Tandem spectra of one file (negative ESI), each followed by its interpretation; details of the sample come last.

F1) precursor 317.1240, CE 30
[59.014]=100(C2H3O2-) [99.045]=39(C5H7O2-) [87.009]=36(C3H3O3-) [57.035]=27(C3H5O-) [113.061]=23(C6H9O2-)
-> Best ion formula, uncertain: C14H21O8-. The spectrum may be mixed. Retention time: 8.6 min.

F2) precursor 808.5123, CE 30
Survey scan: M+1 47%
[301.217]=100(C20H29O2-) [269.248]=63(C17H33O2-) [257.228]=23(C19H29-) [808.512]=20(C44H75NO10P- precursor) [302.221]=7 [177.088]=6 [198.016]=5 [683.344]=5
-> Probably PE 38:6, C43H74NO8P, as [M+HCOO]-. Retention time: 8.7 min.

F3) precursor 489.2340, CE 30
[59.014]=100(C2H3O2-) [73.029]=35(C3H5O2-) [99.045]=33(C5H7O2-) [185.831]=32
-> Best ion formula, uncertain: C23H37O11-. The spectrum may be mixed. Retention time: 8.6 min.

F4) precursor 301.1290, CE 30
[59.014]=100(C2H3O2-) [87.009]=22(C3H3O3-) [189.957]=18 [59.036]=17
-> Best ion formula, uncertain: C14H21O7-. The spectrum may be mixed. Retention time: 8.6 min.

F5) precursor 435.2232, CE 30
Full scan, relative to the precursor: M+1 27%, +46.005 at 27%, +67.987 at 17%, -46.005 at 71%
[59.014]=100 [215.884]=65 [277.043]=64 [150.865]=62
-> Best ion formula, uncertain: C20H35O10-. This scan alone may not settle the call. Some main peaks are unassigned, so the spectrum may be mixed. Retention time: 8.6 min.

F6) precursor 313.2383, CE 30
[59.014]=100(C2H3O2-) [313.239]=81(C18H33O4- precursor) [91.022]=53 [87.009]=34(C3H3O3-) [127.040]=27(C6H7O3-)
-> Best ion formula, uncertain: C18H33O4-. Possibly formed in the source. The spectrum may be mixed. Retention time: 8.6 min.

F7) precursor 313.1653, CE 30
[59.014]=100(C2H3O2-) [87.009]=32(C3H3O3-) [313.166]=32(C16H25O6- precursor) [91.022]=32 [111.114]=20 [73.972]=18
-> Best ion formula, uncertain: C16H25O6-. The spectrum may be mixed. Retention time: 8.6 min.

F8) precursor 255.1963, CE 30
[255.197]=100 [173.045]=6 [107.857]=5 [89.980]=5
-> The ion is C15H27O3-. This scan alone may not settle the call. The spectrum may be mixed. Retention time: 8.6 min.

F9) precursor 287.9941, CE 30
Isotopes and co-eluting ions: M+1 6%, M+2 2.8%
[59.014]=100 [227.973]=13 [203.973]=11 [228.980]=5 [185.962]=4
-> Neutral losses: C2H4O2 to 227.973. Ranked ion formulas (unconfirmed): C8H8N3O5P2- (76% of fragment height). If right, neutral C8H9N3O5P2, [M-H]-. Assuming C8H8N3O5P2-: peaks explained: 227.973 C6H4N3O3P2-, 203.973 C4H4N3O3P2-, 59.014 C2H3O2-. Retention time: 8.6 min.

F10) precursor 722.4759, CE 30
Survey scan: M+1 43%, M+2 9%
[302.221]=100 [241.217]=76(C15H29O2-) [301.218]=49 [242.222]=44 [303.225]=43 [243.225]=21 [257.227]=19(C19H29-) [358.147]=15 [365.777]=15
-> The ion is C40H69NO8P-. Class: Glycerophospholipids. Retention time: 8.6 min.

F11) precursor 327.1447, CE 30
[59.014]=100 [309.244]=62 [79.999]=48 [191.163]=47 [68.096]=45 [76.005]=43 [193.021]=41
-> The ion is C16H23O7-. This scan alone may not settle the call. The spectrum may be mixed. Retention time: 8.6 min.

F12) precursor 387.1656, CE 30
[59.014]=100(C2H3O2-) [87.009]=28(C3H3O3-) [100.067]=18 [59.017]=16 [97.955]=16 [73.030]=15(C3H5O2-)
-> The ion is C18H27O9-. This scan alone may not settle the call. The spectrum may be mixed. Retention time: 8.7 min.

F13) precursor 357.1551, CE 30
[59.014]=100(C2H3O2-) [87.009]=34(C3H3O3-) [288.007]=29 [157.962]=28
-> Best ion formula, uncertain: C17H25O8-. The spectrum may be mixed. Retention time: 8.7 min.

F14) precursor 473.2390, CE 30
[59.014]=100(C2H3O2-) [170.113]=21 [87.971]=19
-> Best ion formula, uncertain: C23H37O10-. This scan alone may not settle the call. The spectrum may be mixed. Retention time: 8.6 min.

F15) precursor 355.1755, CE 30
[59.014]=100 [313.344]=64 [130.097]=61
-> Best ion formula, uncertain: C18H27O7-. This scan alone may not settle the call. The spectrum may be mixed. Retention time: 8.7 min.

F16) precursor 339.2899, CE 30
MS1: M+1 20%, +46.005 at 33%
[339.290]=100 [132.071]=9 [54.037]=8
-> Best ion formula, uncertain: C21H39O3-. This scan alone may not settle the call. Retention time: 8.6 min.

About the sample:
MS platform: Thermo Orbitrap ID-X Tribrid
Run type: pooled QC
Method: negative mode lipidomics, C18
Sample: chromatography: Reversed phase; Thermo Accucore Vanquish C18+ UHPLC (100 x 2.1mm, 1.5um); material: Worms
Dataset: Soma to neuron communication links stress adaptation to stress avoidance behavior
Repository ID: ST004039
